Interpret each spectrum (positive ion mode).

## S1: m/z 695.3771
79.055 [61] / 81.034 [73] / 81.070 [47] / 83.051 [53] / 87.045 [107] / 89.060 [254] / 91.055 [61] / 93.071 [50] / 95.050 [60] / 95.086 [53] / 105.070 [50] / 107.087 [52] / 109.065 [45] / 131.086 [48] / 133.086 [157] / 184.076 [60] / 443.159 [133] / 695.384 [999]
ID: Low-mass fragments fit 131.086 C10H11+, 109.065 C7H9O+, 105.070 C8H9+, 95.086 C7H11+, 95.050 C6H7O+, 93.071 C7H9+, 91.055 C7H7+, 89.060 C4H9O2+, 87.045 C4H7O2+, 81.070 C6H9+, 81.034 C5H5O+, 79.055 C6H7+. Observed at 3.6 min.

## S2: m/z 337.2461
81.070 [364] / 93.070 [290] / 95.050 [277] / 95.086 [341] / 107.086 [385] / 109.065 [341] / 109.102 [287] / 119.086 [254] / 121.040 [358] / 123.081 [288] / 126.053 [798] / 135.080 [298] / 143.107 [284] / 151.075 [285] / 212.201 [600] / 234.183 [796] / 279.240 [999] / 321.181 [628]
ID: Low-mass fragments fit 119.086 C9H11+, 109.102 C8H13+, 109.065 C7H9O+, 107.086 C8H11+, 95.086 C7H11+, 95.050 C6H7O+, 93.070 C7H9+, 81.070 C6H9+. Observed at 3.8 min.

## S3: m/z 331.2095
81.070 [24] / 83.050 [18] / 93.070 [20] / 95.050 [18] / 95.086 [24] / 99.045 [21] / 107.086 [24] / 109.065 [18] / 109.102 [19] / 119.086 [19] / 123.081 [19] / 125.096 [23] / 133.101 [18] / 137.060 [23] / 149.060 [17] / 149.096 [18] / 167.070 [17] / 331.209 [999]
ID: Ion formula probably C13H27N6O4+. The call may need more than this one scan. Observed at 3.0 min.
Peaks:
331.209 = precursor
167.070 = C9H11O3+ (C4H16N6O lost)
149.060 = C9H9O2+ (C4H18N6O2 lost)
137.060 = C8H9O2+ (C5H18N6O2 lost)
125.096 = C8H13O+
119.086 = C9H11+
109.102 = C8H13+
109.065 = C7H9O+
107.086 = C8H11+
99.045 = C5H7O2+
95.086 = C7H11+
95.050 = C6H7O+
93.070 = C7H9+
83.050 = C5H7O+
81.070 = C6H9+

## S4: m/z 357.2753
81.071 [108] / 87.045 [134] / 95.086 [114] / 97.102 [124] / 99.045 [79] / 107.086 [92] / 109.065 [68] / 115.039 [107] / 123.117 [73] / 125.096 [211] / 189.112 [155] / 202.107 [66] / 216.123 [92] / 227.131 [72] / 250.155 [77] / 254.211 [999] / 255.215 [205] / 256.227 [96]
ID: Low-mass fragments fit 123.117 C9H15+, 115.039 C5H7O3+, 109.065 C7H9O+, 107.086 C8H11+, 99.045 C5H7O2+, 97.102 C7H13+, 95.086 C7H11+, 87.045 C4H7O2+, 81.071 C6H9+. Ranked ion formulas (unconfirmed): C19H37N2O4+ 0.32. Observed at 3.2 min.

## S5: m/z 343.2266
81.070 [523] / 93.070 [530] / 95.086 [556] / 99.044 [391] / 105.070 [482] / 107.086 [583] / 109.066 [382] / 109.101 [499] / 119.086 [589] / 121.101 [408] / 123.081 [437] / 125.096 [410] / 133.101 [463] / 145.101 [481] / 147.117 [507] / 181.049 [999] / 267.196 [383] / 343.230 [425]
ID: Composition C22H31O3+; not identified further. Observed at 3.1 min.
Peaks:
343.230 = precursor
267.196 = C16H27O3+ (C6H4 lost)
147.117 = C11H15+ (C11H16O3 lost)
145.101 = C11H13+ (C11H18O3 lost)
125.096 = C8H13O+
121.101 = C9H13+
119.086 = C9H11+
109.101 = C8H13+
107.086 = C8H11+
105.070 = C8H9+
99.044 = C5H7O2+
95.086 = C7H11+
93.070 = C7H9+
81.070 = C6H9+

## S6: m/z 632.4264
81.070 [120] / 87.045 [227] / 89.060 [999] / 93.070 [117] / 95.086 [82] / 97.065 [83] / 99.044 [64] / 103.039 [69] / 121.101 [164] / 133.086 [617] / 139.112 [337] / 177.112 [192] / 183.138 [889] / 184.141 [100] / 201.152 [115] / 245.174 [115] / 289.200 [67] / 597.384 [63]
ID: Low-mass fragments fit 121.101 C9H13+, 103.039 C4H7O3+, 99.044 C5H7O2+, 97.065 C6H9O+, 95.086 C7H11+, 93.070 C7H9+, 89.060 C4H9O2+, 87.045 C4H7O2+, 81.070 C6H9+. Ranked ion formulas (unconfirmed): C35H58N3O7+ 0.21; C33H63NO8P+ 0.18. Observed at 3.7 min.

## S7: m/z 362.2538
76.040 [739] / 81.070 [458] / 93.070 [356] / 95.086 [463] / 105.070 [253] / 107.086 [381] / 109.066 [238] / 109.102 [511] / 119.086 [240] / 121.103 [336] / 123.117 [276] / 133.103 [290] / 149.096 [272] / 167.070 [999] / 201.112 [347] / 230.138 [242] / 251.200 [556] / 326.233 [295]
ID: C18H36NO6+; most likely C18H35NO6 as [M+H]+. No structure assigned. Observed at 3.5 min.
Peaks:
326.233 = C18H32NO4+ (2 H2O lost)
251.200 = C16H27O2+ (C2H9NO4 lost)
230.138 = C11H20NO4+ (C7H16O2 lost)
201.112 = C10H17O4+ (C8H19NO2 lost)
167.070 = C9H11O3+ (C9H25NO3 lost)
149.096 = C10H13O+
123.117 = C9H15+
119.086 = C9H11+
109.102 = C8H13+
107.086 = C8H11+
105.070 = C8H9+
95.086 = C7H11+
93.070 = C7H9+
81.070 = C6H9+
76.040 = C2H6NO2+
Candidates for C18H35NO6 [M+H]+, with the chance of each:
O=C(O)CNC(=O)CCCCCCCC(O)C(O)CCCCCCO (in silico), p=0.19
something else, p=0.81

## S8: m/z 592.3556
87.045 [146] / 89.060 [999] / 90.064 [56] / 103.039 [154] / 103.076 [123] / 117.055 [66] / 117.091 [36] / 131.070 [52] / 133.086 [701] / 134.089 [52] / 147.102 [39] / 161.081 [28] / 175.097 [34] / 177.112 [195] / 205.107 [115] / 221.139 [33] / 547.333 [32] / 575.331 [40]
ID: C25H54NO14+; most likely C25H50O14 as [M+NH4]+. No structure assigned. Class: Carboxylic acids and derivatives. Observed at 2.7 min.
Peaks:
205.107 = C9H17O5+
177.112 = C8H17O4+
131.070 = C6H11O3+
117.055 = C5H9O3+
103.076 = C5H11O2+
103.039 = C4H7O3+
89.060 = C4H9O2+
87.045 = C4H7O2+
Candidates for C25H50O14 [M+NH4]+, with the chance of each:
O=C(O)CCOCCOCCOCCOCCOCCOCCOCCOCCOCCOCCOCCO, p=0.13
O=COCCOCCOCCOCCOCCOCCOCCOCCOCCOCCOCCOCCO (in silico), p=0.12
COC(=O)COCCOCCOCCOCCOCCOCCOCCOCCOCCOCCOCCO, p=0.09
something else, p=0.66

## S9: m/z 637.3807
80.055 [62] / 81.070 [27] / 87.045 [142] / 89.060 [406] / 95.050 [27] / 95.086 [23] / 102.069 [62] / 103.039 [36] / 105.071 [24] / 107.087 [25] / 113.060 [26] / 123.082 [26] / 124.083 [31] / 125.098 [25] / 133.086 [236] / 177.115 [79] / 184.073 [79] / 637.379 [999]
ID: C29H58NaO13+; most likely C29H58O13 as [M+Na]+. No structure assigned. This ion alone may not settle the call. Observed at 3.7 min.
Peaks:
637.379 = precursor
184.073 = C9H12O4+•
113.060 = C6H9O2+
103.039 = C4H7O3+
95.086 = C7H11+
95.050 = C6H7O+
89.060 = C4H9O2+
87.045 = C4H7O2+
81.070 = C6H9+

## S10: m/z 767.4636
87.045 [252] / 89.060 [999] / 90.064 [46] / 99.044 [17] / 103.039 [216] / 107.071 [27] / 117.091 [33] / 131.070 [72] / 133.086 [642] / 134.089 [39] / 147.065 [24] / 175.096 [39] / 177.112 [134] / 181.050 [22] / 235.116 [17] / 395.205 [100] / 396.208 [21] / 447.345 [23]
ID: Likely HO-PEG17-OH, OCCOCCOCCOCCOCCOCCOCCOCCOCCOCCOCCOCCOCCOCCOCCOCCOCCO (C34H70O18, [M+H]+). Class: Organooxygen compounds. Observed at 2.8 min.
Peaks:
177.112 = C8H17O4+ from *CCOCCOCCOCCO
131.070 = C6H11O3+
103.039 = C4H7O3+
89.060 = C4H9O2+ from *CCOCCO
87.045 = C4H7O2+
Candidates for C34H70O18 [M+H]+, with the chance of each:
HO-PEG17-OH, OCCOCCOCCOCCOCCOCCOCCOCCOCCOCCOCCOCCOCCOCCOCCOCCOCCO, p=0.79
something else, p=0.21

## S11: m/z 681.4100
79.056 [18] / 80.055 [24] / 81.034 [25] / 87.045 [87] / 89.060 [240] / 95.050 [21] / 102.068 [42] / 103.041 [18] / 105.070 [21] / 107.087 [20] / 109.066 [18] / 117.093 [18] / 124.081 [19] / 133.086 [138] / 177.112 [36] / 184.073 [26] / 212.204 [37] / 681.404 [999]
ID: Low-mass fragments fit 105.070 C8H9+, 95.050 C6H7O+, 89.060 C4H9O2+, 87.045 C4H7O2+, 81.034 C5H5O+. Observed at 3.8 min.

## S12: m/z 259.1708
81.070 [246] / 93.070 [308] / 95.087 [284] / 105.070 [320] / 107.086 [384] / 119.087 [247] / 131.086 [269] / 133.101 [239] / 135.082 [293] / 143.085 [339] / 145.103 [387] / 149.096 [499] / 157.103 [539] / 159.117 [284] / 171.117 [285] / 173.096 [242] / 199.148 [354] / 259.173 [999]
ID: Low-mass fragments fit 171.117 C13H15+, 159.117 C12H15+, 143.085 C11H11+, 131.086 C10H11+, 107.086 C8H11+, 105.070 C8H9+, 93.070 C7H9+, 81.070 C6H9+. Observed at 3.5 min.

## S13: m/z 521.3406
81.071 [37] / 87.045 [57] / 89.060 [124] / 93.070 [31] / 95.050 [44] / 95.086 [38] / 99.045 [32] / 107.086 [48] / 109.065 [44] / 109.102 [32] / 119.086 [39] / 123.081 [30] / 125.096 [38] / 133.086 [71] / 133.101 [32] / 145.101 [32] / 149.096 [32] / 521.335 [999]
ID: Low-mass fragments fit 145.101 C11H13+, 119.086 C9H11+, 109.102 C8H13+, 109.065 C7H9O+, 107.086 C8H11+, 99.045 C5H7O2+, 95.086 C7H11+, 95.050 C6H7O+, 93.070 C7H9+, 89.060 C4H9O2+, 87.045 C4H7O2+, 81.071 C6H9+. Observed at 3.4 min.

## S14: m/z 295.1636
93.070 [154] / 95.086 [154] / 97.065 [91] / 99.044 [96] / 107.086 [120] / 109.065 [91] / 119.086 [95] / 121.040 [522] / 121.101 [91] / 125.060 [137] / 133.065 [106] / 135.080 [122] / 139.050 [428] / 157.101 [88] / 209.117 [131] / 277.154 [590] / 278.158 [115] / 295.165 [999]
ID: C15H23N2O4+; most likely C15H22N2O4 as [M+H]+. No structure assigned. Observed at 2.8 min.
Peaks:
295.165 = precursor
277.154 = C15H21N2O3+ (H2O lost)
209.117 = C12H17O3+ (C3H6N2O lost)
157.101 = C12H13+ (C3H10N2O4 lost)
139.050 = C6H7N2O2+ (C9H16O2 lost)
135.080 = C9H11O+ (C6H12N2O3 lost)
133.065 = C9H9O+ (C6H14N2O3 lost)
125.060 = C7H9O2+ (C8H14N2O2 lost)
121.101 = C9H13+ (C6H10N2O4 lost)
121.040 = C6H5N2O+ (C9H18O3 lost)
119.086 = C9H11+ (C6H12N2O4 lost)
109.065 = C7H9O+ (C8H14N2O3 lost)
107.086 = C8H11+ (C7H12N2O4 lost)
99.044 = C5H7O2+ (C10H16N2O2 lost)
97.065 = C6H9O+ (C9H14N2O3 lost)
95.086 = C7H11+
93.070 = C7H9+

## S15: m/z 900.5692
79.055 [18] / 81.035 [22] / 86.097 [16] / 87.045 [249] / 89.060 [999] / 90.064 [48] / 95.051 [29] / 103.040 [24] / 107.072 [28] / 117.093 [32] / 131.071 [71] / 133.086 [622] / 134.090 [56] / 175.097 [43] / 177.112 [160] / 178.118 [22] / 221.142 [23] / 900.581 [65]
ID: Ion formula probably C40H86NO20+. Observed at 2.9 min.
Peaks:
900.581 = precursor
177.112 = C8H17O4+
175.097 = C8H15O4+
131.071 = C6H11O3+
89.060 = C4H9O2+
87.045 = C4H7O2+

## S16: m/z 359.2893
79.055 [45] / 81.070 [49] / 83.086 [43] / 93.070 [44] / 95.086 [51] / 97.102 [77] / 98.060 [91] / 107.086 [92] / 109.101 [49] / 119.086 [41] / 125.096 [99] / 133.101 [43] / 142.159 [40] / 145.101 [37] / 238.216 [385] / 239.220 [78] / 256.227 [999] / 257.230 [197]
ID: Low-mass fragments fit 107.086 C8H11+, 98.060 C5H8NO+, 97.102 C7H13+, 95.086 C7H11+. Ranked ion formulas (unconfirmed): C19H39N2O4+ 0.30. Observed at 3.7 min.

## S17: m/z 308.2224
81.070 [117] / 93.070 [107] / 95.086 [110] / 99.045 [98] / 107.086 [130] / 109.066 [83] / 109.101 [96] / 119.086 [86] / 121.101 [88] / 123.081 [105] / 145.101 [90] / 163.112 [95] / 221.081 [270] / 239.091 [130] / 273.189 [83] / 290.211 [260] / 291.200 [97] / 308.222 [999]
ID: Ion formula probably C18H30NO3+. Observed at 3.6 min.
Peaks:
308.222 = precursor
290.211 = C18H28NO2+ (H2O lost)
163.112 = C11H15O+ (C7H15NO2 lost)
145.101 = C11H13+ (C7H17NO3 lost)
121.101 = C9H13+ (C9H17NO3 lost)
119.086 = C9H11+ (C9H19NO3 lost)
109.101 = C8H13+ (C10H17NO3 lost)
107.086 = C8H11+
99.045 = C5H7O2+
95.086 = C7H11+
93.070 = C7H9+
81.070 = C6H9+

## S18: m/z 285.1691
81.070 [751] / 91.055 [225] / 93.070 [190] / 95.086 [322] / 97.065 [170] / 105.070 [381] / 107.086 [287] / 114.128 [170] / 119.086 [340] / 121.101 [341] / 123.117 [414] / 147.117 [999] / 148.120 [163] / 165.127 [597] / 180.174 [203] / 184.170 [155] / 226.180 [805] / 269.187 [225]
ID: Losses from the precursor: C6H10O5 to 123.117. Low-mass fragments fit 147.117 C11H15+, 123.117 C9H15+, 121.101 C9H13+, 119.086 C9H11+, 114.128 C7H16N+, 107.086 C8H11+, 105.070 C8H9+, 97.065 C6H9O+, 95.086 C7H11+, 93.070 C7H9+, 91.055 C7H7+, 81.070 C6H9+. Observed at 3.6 min.

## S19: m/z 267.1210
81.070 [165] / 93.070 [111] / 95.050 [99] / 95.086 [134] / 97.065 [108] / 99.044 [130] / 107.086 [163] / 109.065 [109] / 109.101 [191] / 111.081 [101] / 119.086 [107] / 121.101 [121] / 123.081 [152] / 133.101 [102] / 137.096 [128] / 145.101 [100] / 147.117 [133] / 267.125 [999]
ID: Ion formula probably C14H19O5+. This ion alone may not settle the call. Observed at 3.1 min.
Peaks:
267.125 = precursor
147.117 = C11H15+ (C3H4O5 lost)
145.101 = C11H13+ (C3H6O5 lost)
137.096 = C9H13O+ (C5H6O4 lost)
121.101 = C9H13+ (C5H6O5 lost)
119.086 = C9H11+ (C5H8O5 lost)
111.081 = C7H11O+ (C7H8O4 lost)
109.101 = C8H13+ (C6H6O5 lost)
109.065 = C7H9O+ (C7H10O4 lost)
107.086 = C8H11+ (C6H8O5 lost)
99.044 = C5H7O2+ (C9H12O3 lost)
97.065 = C6H9O+ (C8H10O4 lost)
95.086 = C7H11+ (C7H8O5 lost)
95.050 = C6H7O+ (C8H12O4 lost)
93.070 = C7H9+ (C7H10O5 lost)
81.070 = C6H9+ (C8H10O5 lost)

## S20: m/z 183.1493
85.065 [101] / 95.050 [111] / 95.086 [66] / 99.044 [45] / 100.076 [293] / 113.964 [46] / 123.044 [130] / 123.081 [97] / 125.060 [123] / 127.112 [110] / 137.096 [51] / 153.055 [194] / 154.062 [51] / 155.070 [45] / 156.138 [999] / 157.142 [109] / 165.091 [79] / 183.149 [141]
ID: C10H19N2O+; most likely C10H18N2O as [M+H]+. No structure assigned. Observed at 3.0 min.
Peaks:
183.149 = precursor
156.138 = C9H18NO+ (HCN lost)
137.096 = C9H13O+ (CH6N2 lost)
127.112 = C8H15O+ (C2H4N2 lost)
100.076 = C5H10NO+ (C5H9N lost)
95.086 = C7H11+ (C3H8N2O lost)
95.050 = C6H7O+ (C4H12N2 lost)
85.065 = C5H9O+ (C5H10N2 lost)

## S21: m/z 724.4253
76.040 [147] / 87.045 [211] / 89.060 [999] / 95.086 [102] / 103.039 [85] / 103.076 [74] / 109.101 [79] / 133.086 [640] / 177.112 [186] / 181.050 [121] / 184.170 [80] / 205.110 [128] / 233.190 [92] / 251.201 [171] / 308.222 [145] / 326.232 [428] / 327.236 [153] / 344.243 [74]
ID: Ranked ion formulas (unconfirmed): C38H62NO12+ 0.51. Under C38H62NO12+: main product ions: 344.243 C18H34NO5+, 326.232 C18H32NO4+, 308.222 C18H30NO3+, 251.201 C16H27O2+, 233.190 C16H25O+, 184.170 C11H22NO+, 181.050 C9H9O4+, 177.112 C8H17O4+, 109.101 C8H13+, 103.076 C5H11O2+, 103.039 C4H7O3+, 95.086 C7H11+, 89.060 C4H9O2+, 87.045 C4H7O2+. Observed at 2.9 min.

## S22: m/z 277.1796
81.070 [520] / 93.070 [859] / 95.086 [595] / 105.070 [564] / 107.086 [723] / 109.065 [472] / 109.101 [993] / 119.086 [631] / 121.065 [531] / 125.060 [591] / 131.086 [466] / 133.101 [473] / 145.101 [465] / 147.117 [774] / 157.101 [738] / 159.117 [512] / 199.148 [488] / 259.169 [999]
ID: Losses from the precursor: H2O to 259.169. Low-mass fragments fit 159.117 C12H15+, 157.101 C12H13+, 147.117 C11H15+, 145.101 C11H13+, 131.086 C10H11+, 119.086 C9H11+, 109.101 C8H13+, 109.065 C7H9O+, 107.086 C8H11+, 105.070 C8H9+, 95.086 C7H11+, 93.070 C7H9+, 81.070 C6H9+. Observed at 2.8 min.

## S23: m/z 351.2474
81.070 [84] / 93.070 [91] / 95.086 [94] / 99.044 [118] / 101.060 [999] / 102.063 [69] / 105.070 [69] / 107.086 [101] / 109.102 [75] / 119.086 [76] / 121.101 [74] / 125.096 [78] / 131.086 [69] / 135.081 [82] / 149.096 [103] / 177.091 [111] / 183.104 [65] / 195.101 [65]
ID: Low-mass fragments fit 131.086 C10H11+, 121.101 C9H13+, 119.086 C9H11+, 109.102 C8H13+, 107.086 C8H11+, 105.070 C8H9+, 101.060 C5H9O2+, 99.044 C5H7O2+, 95.086 C7H11+, 93.070 C7H9+, 81.070 C6H9+. Ranked ion formulas (unconfirmed): C16H35N2O6+ 0.09. Observed at 3.7 min.

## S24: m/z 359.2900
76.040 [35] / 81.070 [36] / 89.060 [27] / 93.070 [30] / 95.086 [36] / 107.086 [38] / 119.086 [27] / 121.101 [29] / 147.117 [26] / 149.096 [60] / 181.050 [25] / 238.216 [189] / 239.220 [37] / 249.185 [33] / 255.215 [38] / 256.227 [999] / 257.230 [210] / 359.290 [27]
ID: Ranked ion formulas (unconfirmed): C19H39N2O4+ 0.40. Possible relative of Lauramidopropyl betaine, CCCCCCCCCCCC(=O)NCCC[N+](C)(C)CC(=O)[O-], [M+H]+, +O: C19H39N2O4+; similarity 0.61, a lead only. Observed at 3.0 min.

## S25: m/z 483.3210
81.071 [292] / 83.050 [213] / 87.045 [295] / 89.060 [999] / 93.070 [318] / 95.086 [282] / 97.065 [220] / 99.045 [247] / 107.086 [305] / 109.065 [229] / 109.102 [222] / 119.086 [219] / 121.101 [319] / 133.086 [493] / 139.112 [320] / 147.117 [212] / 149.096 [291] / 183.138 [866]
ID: Low-mass fragments fit 147.117 C11H15+, 121.101 C9H13+, 119.086 C9H11+, 109.102 C8H13+, 109.065 C7H9O+, 107.086 C8H11+, 99.045 C5H7O2+, 97.065 C6H9O+, 95.086 C7H11+, 93.070 C7H9+, 89.060 C4H9O2+, 87.045 C4H7O2+, 83.050 C5H7O+, 81.071 C6H9+. Observed at 3.6 min.

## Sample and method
Organism or sample type: Homo sapiens
Mass spectrometer: Q Exactive
Preparation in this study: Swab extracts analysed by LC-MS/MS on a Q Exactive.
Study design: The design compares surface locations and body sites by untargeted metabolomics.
Material: skin swab
Dataset: MS Human habitat Group 3
